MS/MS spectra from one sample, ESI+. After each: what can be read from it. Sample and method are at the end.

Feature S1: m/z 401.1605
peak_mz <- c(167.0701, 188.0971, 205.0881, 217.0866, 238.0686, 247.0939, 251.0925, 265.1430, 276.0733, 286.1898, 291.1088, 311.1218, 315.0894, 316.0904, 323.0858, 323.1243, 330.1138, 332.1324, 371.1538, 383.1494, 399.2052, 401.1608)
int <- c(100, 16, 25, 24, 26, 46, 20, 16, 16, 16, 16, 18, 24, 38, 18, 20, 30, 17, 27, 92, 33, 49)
Tentative composition C22H25O7+. Much of the strong signal is not assigned to this ion. Elutes at 218 s.

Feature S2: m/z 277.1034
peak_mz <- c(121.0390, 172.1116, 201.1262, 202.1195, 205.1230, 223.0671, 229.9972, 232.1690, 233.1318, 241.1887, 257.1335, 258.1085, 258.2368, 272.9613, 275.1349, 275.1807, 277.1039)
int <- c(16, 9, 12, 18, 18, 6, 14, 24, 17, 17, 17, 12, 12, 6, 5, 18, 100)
Tentative composition C13H18NaO5+. This scan alone may not settle the call. Elutes at 207 s.

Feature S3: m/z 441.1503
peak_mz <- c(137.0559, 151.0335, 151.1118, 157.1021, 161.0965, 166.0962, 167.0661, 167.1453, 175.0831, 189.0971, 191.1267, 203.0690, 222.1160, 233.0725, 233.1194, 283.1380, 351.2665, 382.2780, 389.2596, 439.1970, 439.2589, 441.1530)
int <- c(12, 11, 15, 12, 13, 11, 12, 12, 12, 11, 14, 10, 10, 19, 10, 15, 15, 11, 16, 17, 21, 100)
Tentative composition C22H26NaO8+. This scan alone may not settle the call. Elutes at 217 s.

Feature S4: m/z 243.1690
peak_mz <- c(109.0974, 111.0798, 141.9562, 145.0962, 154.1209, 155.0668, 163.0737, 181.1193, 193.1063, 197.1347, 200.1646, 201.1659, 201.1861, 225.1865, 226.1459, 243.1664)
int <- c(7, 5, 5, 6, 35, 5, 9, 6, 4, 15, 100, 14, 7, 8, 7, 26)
Tentative composition C12H23N2O3+. This scan alone may not settle the call. Elutes at 212 s.
Assigned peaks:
  111.0798: C7H11O+ (loss of C5H12N2O2)
  145.0962: C6H13N2O2+ (loss of C6H10O)
  200.1646: C11H22NO2+ (loss of HNCO)

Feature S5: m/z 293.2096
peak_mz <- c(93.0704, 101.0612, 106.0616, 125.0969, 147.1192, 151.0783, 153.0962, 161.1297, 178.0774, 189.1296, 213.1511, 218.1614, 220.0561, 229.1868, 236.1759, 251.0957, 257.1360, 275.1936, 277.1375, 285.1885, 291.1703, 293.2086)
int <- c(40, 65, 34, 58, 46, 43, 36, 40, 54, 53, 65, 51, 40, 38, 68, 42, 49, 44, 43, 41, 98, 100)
Tentative composition C18H29O3+. This scan alone may not settle the call. Much of the strong signal is not assigned to this ion. Elutes at 208 s.

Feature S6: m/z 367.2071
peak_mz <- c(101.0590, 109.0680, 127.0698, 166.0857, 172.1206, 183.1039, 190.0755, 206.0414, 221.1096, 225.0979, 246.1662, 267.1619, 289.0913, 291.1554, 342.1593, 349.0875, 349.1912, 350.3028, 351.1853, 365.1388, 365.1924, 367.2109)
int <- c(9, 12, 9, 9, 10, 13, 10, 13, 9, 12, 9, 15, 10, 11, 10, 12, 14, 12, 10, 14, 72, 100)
Tentative composition C18H32NaO6+. This scan alone may not settle the call. Elutes at 213 s.

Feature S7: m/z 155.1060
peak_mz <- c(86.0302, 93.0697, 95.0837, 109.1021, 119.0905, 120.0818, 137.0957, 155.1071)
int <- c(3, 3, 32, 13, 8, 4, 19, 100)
Neutral losses: H2O to 137.0957. By mass alone: 109.1021 C8H13+, 93.0697 C7H9+. No confident formula. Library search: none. Elutes at 214 s.

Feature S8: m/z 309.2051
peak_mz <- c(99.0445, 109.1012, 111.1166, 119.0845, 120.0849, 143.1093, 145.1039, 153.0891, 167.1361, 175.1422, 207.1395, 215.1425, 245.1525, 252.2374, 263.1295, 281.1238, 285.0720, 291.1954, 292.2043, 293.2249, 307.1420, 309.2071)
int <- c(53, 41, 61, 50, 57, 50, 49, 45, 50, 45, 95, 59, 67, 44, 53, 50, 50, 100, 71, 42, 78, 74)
Tentative composition C18H29O4+. Elutes at 217 s.

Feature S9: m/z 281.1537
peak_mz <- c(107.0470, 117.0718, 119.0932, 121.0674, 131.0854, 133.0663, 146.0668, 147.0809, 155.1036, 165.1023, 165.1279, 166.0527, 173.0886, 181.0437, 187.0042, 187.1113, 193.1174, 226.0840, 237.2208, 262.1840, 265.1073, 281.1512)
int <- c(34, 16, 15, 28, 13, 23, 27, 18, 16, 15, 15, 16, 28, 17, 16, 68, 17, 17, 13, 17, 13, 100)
Tentative composition C19H21O2+. Much of the strong signal is not assigned to this ion. Elutes at 208 s.

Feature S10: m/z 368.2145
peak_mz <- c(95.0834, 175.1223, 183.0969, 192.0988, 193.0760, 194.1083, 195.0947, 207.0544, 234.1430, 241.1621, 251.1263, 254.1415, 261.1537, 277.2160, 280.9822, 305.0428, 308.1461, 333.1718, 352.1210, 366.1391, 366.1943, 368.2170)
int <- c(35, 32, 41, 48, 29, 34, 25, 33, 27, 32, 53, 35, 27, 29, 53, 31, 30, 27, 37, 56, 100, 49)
Tentative composition C20H31O6+. The selected precursor is its M+1 isotope peak. Elutes at 216 s.

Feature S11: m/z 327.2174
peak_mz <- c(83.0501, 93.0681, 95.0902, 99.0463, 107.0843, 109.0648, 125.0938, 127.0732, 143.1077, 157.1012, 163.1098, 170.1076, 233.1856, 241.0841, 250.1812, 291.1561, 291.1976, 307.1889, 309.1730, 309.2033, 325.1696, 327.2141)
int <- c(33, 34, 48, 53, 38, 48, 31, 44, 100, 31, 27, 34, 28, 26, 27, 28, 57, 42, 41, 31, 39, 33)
Tentative composition C18H31O5+. This scan alone may not settle the call. Much of the strong signal is not assigned to this ion. Elutes at 204 s.

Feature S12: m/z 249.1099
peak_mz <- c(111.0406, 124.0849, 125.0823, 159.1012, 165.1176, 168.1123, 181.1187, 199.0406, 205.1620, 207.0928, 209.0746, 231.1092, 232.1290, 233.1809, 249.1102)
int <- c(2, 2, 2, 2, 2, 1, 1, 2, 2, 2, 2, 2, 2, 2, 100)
Tentative composition C12H18NaO4+. This scan alone may not settle the call. Elutes at 220 s.

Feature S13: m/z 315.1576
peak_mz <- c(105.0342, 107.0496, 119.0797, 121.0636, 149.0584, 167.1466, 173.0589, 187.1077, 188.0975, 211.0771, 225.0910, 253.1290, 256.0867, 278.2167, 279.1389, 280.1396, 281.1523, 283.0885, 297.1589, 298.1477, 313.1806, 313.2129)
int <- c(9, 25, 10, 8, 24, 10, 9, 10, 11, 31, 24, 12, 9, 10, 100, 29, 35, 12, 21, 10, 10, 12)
Ion C19H23O4+, likely [M+H]+ of C19H22O4; structure open. Elutes at 207 s.

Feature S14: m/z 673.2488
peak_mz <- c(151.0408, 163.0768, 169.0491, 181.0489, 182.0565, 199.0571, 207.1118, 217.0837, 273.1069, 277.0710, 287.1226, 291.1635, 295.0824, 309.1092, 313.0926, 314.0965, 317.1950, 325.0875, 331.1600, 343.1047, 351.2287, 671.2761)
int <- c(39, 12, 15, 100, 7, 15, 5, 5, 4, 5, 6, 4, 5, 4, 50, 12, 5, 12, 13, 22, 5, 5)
Ion C34H41O14+, likely [M+H]+ of C34H40O14; structure open. Elutes at 210 s.
Assigned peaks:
  169.0491: C8H9O4+
  181.0489: C9H9O4+
  277.0710: C14H13O6+
  295.0824: C14H15O7+
  309.1092: C19H17O4+
  313.0926: C14H17O8+
  317.1950: C16H29O6+
  325.0875: C22H13O3+
  331.1600: C12H27O10+
  351.2287: C24H31O2+

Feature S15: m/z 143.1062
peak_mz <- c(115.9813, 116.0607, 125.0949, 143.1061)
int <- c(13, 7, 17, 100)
Ion C8H15O2+, likely [M+H]+ of C8H14O2; structure open. Elutes at 204 s.

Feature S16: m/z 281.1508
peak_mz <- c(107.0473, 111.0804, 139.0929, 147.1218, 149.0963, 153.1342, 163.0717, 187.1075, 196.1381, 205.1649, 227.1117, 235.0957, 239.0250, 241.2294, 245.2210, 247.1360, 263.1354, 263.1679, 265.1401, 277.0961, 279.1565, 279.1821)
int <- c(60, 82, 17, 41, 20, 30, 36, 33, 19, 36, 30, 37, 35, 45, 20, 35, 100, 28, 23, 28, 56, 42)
Tentative composition C19H21O2+. This scan alone may not settle the call. Much of the strong signal is not assigned to this ion. Elutes at 210 s.

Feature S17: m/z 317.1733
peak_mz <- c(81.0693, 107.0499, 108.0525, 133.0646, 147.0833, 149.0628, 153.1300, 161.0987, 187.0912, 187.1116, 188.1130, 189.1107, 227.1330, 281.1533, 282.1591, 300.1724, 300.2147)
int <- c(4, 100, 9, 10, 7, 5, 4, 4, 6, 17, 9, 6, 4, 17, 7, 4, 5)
Ion C19H25O4+, likely [M+H]+ of C19H24O4; structure open. Elutes at 208 s.
Assigned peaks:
  81.0693: C6H9+
  107.0499: C7H7O+
  133.0646: C9H9O+ (loss of C10H16O3)
  187.1116: C13H15O+ (loss of C6H10O3)
  189.1107: C9H17O4+ (loss of C10H8)
  281.1533: C19H21O2+ (loss of 2 H2O)

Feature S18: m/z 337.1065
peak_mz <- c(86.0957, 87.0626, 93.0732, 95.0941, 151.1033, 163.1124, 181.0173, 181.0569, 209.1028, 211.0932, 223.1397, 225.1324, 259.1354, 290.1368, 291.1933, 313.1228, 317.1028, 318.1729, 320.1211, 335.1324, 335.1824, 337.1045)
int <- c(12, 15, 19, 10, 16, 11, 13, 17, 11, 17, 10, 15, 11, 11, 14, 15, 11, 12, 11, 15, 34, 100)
By mass alone: 163.1124 C11H15O+, 86.0957 C5H12N+. Commonly read as 86.0957 (leucine or isoleucine immonium), though other structures fit. No confident formula. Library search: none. Elutes at 209 s.

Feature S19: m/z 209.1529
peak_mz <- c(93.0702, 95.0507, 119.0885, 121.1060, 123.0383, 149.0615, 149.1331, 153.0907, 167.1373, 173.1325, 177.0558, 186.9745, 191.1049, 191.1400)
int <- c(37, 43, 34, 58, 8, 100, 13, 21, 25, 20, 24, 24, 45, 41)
Tentative composition C13H21O2+. Elutes at 211 s.

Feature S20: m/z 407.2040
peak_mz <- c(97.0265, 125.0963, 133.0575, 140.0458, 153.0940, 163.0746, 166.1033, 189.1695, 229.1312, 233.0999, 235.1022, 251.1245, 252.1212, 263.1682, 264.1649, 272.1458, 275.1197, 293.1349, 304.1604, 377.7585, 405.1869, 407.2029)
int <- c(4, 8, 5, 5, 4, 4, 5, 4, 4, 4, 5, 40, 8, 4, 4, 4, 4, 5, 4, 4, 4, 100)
Tentative composition C22H31O7+. This scan alone may not settle the call. Elutes at 220 s.

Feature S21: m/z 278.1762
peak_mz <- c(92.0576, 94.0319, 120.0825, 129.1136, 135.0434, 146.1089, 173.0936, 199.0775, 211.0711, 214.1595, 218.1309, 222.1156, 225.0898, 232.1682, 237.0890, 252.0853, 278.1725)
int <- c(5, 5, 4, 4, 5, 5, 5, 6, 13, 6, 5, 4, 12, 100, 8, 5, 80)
Tentative composition C16H24NO3+. This scan alone may not settle the call. Elutes at 205 s.
Assigned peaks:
  135.0434: C8H7O2+ (loss of C8H17NO)
  214.1595: C15H20N+ (loss of CH2O2 + H2O)
  232.1682: C15H22NO+ (loss of CH2O2)
  278.1725: C16H24NO3+ precursor

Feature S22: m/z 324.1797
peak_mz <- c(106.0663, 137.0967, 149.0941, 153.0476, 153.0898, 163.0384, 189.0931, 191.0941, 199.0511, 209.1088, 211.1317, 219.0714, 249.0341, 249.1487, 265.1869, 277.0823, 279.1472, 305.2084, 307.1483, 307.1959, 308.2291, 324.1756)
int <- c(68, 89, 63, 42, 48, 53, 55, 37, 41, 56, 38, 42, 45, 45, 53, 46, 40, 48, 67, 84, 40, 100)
Neutral losses: C2H5NO2 to 249.1487. By mass alone: 137.0967 C9H13O+. No confident formula. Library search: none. Elutes at 214 s.

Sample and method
Species: Homo sapiens
Acquired on: maXis
Preparation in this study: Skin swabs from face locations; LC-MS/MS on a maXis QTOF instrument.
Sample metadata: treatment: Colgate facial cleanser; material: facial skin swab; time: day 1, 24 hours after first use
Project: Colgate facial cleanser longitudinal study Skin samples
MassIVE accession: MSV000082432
